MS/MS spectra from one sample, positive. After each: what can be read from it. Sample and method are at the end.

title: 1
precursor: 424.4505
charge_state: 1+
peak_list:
  - [101.067, 1]
  - [177.114, 1]
  - [239.151, 4]
  - [315.094, 1]
  - [352.390, 3]
  - [366.410, 17, "C25H52N+"]
  - [377.651, 1]
  - [383.278, 1]
  - [384.206, 1]
  - [407.326, 2]
  - [424.451, 100, "C28H58NO+ precursor"]
ID: Best ion formula, uncertain: C28H58NO+. Eluted at 345 s.
Ranked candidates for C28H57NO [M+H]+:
N-tetradecyltetradecanamide, CCCCCCCCCCCCCCNC(=O)CCCCCCCCCCCCC: 0.10
12-(hexadecylamino)dodecan-2-one, CCCCCCCCCCCCCCCCNCCCCCCCCCCC(C)=O: 0.04
N-dodecylhexadecanamide, CCCCCCCCCCCCCCCC(=O)NCCCCCCCCCCCC: 0.03
other: 0.83

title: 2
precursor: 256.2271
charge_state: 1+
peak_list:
  - [55.054, 2, "C4H7+"]
  - [98.061, 10, "C5H8NO+"]
  - [100.076, 1, "C5H10NO+"]
  - [112.075, 18, "C6H10NO+"]
  - [127.075, 1, "C7H11O2+"]
  - [168.172, 1]
  - [182.191, 10, "C12H24N+"]
  - [210.187, 18]
  - [228.196, 1, "C13H26NO2+"]
  - [256.228, 100, "C15H30NO2+ precursor"]
ID: C15H30NO2+; most likely C15H29NO2 as [M+H]+. No structure assigned. Eluted at 245 s.
Ranked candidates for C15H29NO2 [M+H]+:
CCCCCCCCNC(=CC(=O)OCC)CC (in silico): 0.07
CCCCCCCCNC(C)=C(C)C(=O)OCC (in silico): 0.03
other: 0.90

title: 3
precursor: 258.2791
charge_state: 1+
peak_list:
  - [43.053, 46, "C3H7+"]
  - [57.070, 100, "C4H9+"]
  - [71.085, 44, "C5H11+"]
  - [85.101, 18, "C6H13+"]
  - [258.279, 7, "C16H36NO+ precursor"]
ID: Best ion formula, uncertain: C16H36NO+. Eluted at 340 s.

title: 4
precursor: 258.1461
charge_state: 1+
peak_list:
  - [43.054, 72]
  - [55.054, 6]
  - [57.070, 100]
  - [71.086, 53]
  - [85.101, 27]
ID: Candidate ion formulas, none certain: C11H25KNO3+, score 0.13. Small ions: 85.101 C6H13+, 71.086 C5H11+, 57.070 C4H9+, 55.054 C4H7+, 43.054 C3H7+. Eluted at 287 s.

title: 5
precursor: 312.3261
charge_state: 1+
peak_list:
  - [41.038, 13, "C3H5+"]
  - [43.017, 26, "C2H3O+"]
  - [43.053, 80, "C3H7+"]
  - [46.028, 6, "CH4NO+"]
  - [55.054, 4, "C4H7+"]
  - [57.069, 52, "C4H9+"]
  - [60.044, 100, "C2H6NO+"]
  - [71.086, 7, "C5H11+"]
ID: C20H42NO+; most likely C20H41NO as [M+H]+. No structure assigned. Eluted at 397 s.
Ranked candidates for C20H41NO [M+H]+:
N-octadecylacetamide, CCCCCCCCCCCCCCCCCCNC(C)=O: 0.19
other: 0.81

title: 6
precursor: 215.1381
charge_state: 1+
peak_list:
  - [55.054, 9, "C4H7+"]
  - [69.070, 16, "C5H9+"]
  - [70.064, 11, "C4H8N+"]
  - [79.055, 29, "C6H7+"]
  - [81.071, 7]
  - [84.960, 7]
  - [96.042, 5]
  - [97.961, 5]
  - [99.056, 26, "C4H7N2O+"]
  - [109.102, 24]
  - [112.075, 13, "C6H10NO+"]
  - [122.948, 5]
  - [136.113, 28, "C9H14N+"]
  - [137.070, 10, "C7H9N2O+"]
  - [140.917, 12]
  - [141.138, 10, "C8H17N2+"]
  - [152.976, 9]
  - [154.124, 10, "C9H16NO+"]
  - [179.120, 47]
  - [197.129, 100, "C10H17N2O2+"]
ID: Likely Dethiobiotin, CC1NC(=O)NC1CCCCCC(=O)O (C10H18N2O3, [M+H]+). Likely class: Fatty Acyls. Eluted at 151 s.
Ranked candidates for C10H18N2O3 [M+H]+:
Dethiobiotin, CC1NC(=O)NC1CCCCCC(=O)O: 0.87
other: 0.13

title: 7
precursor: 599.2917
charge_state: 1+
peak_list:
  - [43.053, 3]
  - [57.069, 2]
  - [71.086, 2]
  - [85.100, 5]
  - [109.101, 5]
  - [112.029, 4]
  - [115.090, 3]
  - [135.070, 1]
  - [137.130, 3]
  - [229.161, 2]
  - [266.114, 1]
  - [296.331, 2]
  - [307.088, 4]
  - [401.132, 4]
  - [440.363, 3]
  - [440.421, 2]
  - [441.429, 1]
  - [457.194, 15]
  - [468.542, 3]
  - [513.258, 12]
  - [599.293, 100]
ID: Candidate ion formulas, none certain: C30H44N2NaO9+, score 0.10. Small ions: 109.101 C8H13+, 71.086 C5H11+, 57.069 C4H9+. Eluted at 403 s.

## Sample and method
Organism: Phaeobacter piscinae
Mass spectrometer: 6540 Q-TOF LC/MS
This injection: genome: PRJNA266107; time: 72 h; strain: S26; genotype: tdaB deletion mutant
Title: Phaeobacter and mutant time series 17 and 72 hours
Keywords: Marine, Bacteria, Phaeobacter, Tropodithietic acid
